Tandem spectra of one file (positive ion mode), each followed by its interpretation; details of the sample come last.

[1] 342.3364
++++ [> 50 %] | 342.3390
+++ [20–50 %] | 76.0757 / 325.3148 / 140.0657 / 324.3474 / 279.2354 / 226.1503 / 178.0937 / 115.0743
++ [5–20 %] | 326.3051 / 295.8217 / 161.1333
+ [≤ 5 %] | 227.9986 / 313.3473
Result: Low-mass fragments fit 76.0757 C3H10NO+. No formula scored well. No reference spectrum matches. Observed at 471 s.

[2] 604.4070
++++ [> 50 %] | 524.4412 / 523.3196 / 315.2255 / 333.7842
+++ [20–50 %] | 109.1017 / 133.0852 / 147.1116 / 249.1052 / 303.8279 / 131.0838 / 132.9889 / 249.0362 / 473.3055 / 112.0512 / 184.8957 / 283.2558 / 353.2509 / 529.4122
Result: Neutral losses: HPO3 to 524.4412. Low-mass fragments fit 147.1116 C6H15N2O2+, 109.1017 C8H13+. No formula scored well. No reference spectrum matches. Observed at 491 s.

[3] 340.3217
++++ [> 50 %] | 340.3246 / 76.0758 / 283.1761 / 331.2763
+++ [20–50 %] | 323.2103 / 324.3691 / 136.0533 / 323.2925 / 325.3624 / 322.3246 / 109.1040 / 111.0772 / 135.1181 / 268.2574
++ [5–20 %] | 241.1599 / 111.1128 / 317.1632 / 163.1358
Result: Neutral losses: NH3 to 323.2925. Low-mass fragments fit 135.1181 C10H15+, 76.0758 C3H10NO+. No formula scored well. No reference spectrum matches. Observed at 443 s.

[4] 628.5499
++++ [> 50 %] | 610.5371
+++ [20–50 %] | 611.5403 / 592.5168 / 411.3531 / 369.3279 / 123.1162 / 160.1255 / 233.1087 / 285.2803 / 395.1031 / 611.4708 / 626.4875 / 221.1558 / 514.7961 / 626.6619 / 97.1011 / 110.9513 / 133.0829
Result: Best ion formula, uncertain: C37H74NO6+. Much of the strong signal is not assigned to this ion. Observed at 536 s.

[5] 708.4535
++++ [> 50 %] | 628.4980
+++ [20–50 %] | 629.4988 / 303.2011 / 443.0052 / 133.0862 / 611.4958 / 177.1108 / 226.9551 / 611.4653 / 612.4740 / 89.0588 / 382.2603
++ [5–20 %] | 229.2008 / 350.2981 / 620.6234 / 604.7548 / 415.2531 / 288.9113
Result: Neutral losses: SO3 to 628.4980. Low-mass fragments fit 89.0588 C4H9O2+. Commonly read as 89.0588 (polyethylene glycol unit), though other structures fit. No formula scored well. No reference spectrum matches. Observed at 439 s.

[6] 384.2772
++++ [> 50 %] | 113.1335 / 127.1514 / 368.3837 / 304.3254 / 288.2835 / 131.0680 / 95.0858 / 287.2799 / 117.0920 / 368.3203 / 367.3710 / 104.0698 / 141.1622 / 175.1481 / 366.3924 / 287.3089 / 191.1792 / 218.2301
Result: Low-mass fragments fit 141.1622 C10H21+, 117.0920 C6H13O2+, 113.1335 C8H17+, 104.0698 C4H10NO2+, 95.0858 C7H11+. No formula scored well. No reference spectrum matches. Observed at 457 s.

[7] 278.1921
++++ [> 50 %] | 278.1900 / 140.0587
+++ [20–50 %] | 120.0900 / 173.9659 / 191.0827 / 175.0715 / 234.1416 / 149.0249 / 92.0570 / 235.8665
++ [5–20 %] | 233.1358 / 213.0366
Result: Composition C20H24N+; not identified further. A better scan would help confirm this. Much of the strong signal is not assigned to this ion. Observed at 240 s.

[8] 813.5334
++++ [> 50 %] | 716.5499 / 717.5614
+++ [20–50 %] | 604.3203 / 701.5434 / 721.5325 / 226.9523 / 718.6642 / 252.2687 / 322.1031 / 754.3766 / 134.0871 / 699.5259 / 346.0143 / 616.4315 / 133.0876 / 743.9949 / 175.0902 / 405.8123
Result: No formula scored well. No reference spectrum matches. Observed at 442 s.

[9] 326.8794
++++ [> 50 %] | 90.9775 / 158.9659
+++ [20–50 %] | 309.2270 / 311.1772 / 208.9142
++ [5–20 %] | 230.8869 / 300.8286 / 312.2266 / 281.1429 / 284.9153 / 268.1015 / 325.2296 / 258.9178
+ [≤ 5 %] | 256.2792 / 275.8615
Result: Reads as inorganic or metal-containing ion. A better scan would help confirm this. Observed at 587 s.

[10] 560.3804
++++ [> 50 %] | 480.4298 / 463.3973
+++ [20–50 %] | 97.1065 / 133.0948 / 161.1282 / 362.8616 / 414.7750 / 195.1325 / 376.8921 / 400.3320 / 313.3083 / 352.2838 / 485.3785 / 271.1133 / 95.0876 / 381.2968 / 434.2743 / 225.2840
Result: No formula scored well. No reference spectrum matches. Observed at 486 s.

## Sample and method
Sample origin: Homo sapiens
MS platform: maXis
This injection: treatment: personal products resumed; clinical group: healthy; material: skin swab, Foot; method: C18 positive ESI, maXis Q-TOF; time: week 9
Project: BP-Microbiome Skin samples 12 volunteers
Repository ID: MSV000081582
